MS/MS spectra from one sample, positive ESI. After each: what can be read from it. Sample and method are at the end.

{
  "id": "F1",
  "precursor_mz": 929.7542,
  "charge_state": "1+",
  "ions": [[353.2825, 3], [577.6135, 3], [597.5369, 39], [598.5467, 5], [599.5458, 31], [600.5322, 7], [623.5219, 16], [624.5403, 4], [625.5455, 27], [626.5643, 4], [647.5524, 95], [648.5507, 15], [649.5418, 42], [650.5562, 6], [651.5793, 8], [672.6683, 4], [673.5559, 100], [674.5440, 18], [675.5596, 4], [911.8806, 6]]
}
Tentative composition C59H102NaO6+. Observed at 27.5 min.
Peak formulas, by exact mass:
- 649.5418 = C40H73O6+
- 673.5559 = C46H73O3+

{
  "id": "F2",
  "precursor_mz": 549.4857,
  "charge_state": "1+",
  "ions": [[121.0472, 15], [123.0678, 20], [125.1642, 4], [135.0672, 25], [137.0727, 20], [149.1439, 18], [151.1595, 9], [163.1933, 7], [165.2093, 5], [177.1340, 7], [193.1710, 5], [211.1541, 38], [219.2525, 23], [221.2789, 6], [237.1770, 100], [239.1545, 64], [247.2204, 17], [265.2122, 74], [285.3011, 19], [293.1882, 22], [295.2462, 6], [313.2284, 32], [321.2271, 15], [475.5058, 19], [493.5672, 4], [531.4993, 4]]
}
Composition C35H65O4+; not identified further. A better scan would help confirm this. Some main peaks are unassigned, so the spectrum may be mixed. Observed at 27.7 min.

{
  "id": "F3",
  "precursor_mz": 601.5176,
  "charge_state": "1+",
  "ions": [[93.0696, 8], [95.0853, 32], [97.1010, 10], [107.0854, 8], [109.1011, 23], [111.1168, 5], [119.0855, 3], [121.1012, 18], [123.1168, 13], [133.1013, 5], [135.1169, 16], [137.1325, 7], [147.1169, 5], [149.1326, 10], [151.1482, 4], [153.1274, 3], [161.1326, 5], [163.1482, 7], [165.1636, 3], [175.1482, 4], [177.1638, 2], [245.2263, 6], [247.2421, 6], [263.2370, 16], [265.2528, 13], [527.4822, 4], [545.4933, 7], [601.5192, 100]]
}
Tentative composition C39H69O4+. Observed at 27.7 min.
Peak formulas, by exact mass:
- 93.0696 = C7H9+
- 95.0853 = C7H11+
- 97.1010 = C7H13+
- 107.0854 = C8H11+
- 109.1011 = C8H13+
- 111.1168 = C8H15+
- 119.0855 = C9H11+
- 121.1012 = C9H13+
- 123.1168 = C9H15+
- 133.1013 = C10H13+
- 135.1169 = C10H15+
- 137.1325 = C10H17+
- 147.1169 = C11H15+
- 149.1326 = C11H17+
- 151.1482 = C11H19+
- 153.1274 = C10H17O+
- 161.1326 = C12H17+
- 163.1482 = C12H19+
- 165.1636 = C12H21+
- 175.1482 = C13H19+
- 177.1638 = C13H21+
- 245.2263 = C18H29+
- 247.2421 = C18H31+
- 263.2370 = C18H31O+
- 265.2528 = C18H33O+
- 527.4822 = C36H63O2+ (C3H6O2 lost)
- 545.4933 = C36H65O3+ (C3H4O lost)
- 601.5192 = precursor

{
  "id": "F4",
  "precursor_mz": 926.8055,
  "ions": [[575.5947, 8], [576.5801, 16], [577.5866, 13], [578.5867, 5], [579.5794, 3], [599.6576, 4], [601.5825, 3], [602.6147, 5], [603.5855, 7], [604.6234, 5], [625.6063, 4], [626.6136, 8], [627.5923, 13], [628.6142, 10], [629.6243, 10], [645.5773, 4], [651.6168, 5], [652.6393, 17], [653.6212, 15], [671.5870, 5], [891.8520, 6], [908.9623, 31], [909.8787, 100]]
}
Composition C59H106NO6+; not identified further. What was isolated is the M+2 isotope of that ion. Observed at 27.5 min.

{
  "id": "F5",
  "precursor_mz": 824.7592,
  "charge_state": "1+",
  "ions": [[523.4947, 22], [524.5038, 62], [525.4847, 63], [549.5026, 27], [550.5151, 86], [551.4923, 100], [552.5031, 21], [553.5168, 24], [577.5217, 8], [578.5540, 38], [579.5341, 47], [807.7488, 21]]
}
Composition C51H100NO6+; not identified further. What was isolated is the M+2 isotope of that ion. Observed at 27.6 min.

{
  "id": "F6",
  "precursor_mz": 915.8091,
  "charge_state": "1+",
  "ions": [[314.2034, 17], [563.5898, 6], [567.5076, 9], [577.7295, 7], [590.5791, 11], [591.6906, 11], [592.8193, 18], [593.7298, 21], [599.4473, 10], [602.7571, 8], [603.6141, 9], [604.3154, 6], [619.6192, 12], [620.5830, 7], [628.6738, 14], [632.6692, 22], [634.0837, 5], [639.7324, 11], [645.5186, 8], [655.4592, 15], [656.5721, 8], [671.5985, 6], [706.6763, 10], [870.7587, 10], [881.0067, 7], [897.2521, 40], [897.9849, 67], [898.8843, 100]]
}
Tentative composition C57H107N2O6+. Another ion of the same compound would help confirm this. Some main peaks are unassigned, so the spectrum may be mixed. Observed at 27.7 min.

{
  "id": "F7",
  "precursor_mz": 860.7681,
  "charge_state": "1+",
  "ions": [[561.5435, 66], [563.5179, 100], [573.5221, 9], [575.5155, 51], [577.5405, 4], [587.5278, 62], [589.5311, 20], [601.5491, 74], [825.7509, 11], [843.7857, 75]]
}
Tentative composition C54H102NO6+. A better scan would help confirm this. Some main peaks are unassigned, so the spectrum may be mixed. Observed at 27.4 min.

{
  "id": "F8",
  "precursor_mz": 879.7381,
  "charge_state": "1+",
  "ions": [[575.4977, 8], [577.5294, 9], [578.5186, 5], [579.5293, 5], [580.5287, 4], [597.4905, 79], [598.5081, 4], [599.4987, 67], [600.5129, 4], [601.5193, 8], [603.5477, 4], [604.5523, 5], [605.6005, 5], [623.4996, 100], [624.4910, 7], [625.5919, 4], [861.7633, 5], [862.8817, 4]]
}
Tentative composition C55H100NaO6+. Observed at 27.8 min.
Peak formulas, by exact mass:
- 577.5294 = C39H70NaO+
- 579.5293 = C35H72NaO4+
- 599.4987 = C37H68NaO4+
- 601.5193 = C39H69O4+
- 623.4996 = C39H68NaO4+

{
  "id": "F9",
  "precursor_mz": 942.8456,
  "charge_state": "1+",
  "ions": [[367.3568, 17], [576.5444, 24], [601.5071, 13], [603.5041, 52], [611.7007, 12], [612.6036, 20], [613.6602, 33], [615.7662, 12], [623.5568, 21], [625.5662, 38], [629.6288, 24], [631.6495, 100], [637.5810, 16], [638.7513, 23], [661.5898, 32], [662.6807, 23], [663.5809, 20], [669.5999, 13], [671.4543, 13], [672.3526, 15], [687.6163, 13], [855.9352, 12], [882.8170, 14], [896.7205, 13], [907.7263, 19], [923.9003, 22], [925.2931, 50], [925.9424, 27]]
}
Tentative composition C60H112NO6+. Observed at 27.3 min.

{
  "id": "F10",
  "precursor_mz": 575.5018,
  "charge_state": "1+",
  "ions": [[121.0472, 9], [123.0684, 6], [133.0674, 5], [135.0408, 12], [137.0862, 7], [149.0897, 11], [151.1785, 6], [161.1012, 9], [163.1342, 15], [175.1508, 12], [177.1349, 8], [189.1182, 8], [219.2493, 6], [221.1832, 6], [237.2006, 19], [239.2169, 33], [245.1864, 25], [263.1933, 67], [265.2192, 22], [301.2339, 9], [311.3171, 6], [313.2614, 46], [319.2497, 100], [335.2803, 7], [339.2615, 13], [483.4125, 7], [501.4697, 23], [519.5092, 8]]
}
Tentative composition C37H67O4+. Some main peaks are unassigned, so the spectrum may be mixed. Observed at 27.7 min.

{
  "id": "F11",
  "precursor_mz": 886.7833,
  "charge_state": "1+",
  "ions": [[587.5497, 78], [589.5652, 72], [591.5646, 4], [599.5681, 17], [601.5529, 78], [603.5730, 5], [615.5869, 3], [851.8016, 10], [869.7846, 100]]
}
Tentative composition C56H104NO6+. Observed at 27.5 min.
Peak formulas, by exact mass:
- 601.5529 = C40H73O3+
- 603.5730 = C40H75O3+
- 869.7846 = C56H103NO5+•

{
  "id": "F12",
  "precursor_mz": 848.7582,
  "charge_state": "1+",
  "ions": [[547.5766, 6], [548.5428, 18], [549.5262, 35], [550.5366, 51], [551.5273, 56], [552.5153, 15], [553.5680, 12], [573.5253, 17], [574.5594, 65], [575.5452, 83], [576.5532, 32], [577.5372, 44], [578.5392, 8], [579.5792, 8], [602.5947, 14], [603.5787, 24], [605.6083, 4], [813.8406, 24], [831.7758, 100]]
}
Tentative composition C53H100NO6+. What was isolated is the M+2 isotope of that ion. Observed at 27.3 min.

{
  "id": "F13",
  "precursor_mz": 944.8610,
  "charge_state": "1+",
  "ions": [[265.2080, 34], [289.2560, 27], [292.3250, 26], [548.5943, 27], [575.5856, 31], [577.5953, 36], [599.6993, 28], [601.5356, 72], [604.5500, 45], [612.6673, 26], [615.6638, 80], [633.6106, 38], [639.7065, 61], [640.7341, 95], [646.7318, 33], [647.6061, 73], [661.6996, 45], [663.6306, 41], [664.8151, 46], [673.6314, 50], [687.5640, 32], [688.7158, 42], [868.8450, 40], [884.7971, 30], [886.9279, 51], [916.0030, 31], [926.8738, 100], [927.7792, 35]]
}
Tentative composition C60H114NO6+. Observed at 27.8 min.

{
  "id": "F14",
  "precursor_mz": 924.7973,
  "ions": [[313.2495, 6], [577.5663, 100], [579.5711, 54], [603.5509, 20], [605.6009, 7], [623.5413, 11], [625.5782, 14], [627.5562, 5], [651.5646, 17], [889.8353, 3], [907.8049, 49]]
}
Tentative composition C59H106NO6+. Observed at 27.8 min.

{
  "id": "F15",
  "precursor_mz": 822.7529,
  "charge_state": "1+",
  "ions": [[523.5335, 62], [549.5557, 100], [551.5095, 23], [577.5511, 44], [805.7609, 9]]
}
Tentative composition C51H100NO6+. A better scan would help confirm this. Observed at 27.6 min.

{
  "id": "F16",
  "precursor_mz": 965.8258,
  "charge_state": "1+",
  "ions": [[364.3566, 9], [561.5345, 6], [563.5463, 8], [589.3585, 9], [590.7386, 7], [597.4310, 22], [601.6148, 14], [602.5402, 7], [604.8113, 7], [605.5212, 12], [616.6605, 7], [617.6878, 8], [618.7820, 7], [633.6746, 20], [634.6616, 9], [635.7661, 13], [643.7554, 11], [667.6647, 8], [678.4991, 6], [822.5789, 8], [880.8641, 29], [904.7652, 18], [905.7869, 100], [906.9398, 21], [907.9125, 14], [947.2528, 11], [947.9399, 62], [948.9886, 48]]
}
Tentative composition C61H109N2O6+. Another ion of the same compound would help confirm this. Observed at 27.5 min.

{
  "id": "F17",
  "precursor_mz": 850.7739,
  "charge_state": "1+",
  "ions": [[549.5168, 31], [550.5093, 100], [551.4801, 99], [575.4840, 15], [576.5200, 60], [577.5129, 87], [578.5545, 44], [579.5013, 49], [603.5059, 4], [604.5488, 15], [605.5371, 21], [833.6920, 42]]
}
Tentative composition C53H102NO6+. What was isolated is the M+2 isotope of that ion. Observed at 27.6 min.

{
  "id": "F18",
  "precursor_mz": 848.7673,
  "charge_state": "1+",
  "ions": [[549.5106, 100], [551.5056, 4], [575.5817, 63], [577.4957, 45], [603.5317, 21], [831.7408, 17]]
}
Tentative composition C53H102NO6+. Likely class: Glycerolipids. Observed at 27.6 min.
Peak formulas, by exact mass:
- 603.5317 = C39H71O4+
- 831.7408 = C53H99O6+ (NH3 lost)

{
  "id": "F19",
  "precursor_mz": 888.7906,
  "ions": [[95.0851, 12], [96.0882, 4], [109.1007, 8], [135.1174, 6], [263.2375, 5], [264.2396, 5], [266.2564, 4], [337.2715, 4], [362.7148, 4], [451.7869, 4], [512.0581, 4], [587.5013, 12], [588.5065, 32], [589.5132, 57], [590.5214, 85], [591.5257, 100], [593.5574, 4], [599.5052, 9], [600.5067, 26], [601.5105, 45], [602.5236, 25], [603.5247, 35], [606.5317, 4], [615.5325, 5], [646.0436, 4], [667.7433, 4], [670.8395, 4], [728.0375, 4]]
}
Composition C56H104NO6+; not identified further. What was isolated is the M+2 isotope of that ion. Observed at 27.5 min.

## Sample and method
Mass spectrometer: LTQ Velos ETD
Run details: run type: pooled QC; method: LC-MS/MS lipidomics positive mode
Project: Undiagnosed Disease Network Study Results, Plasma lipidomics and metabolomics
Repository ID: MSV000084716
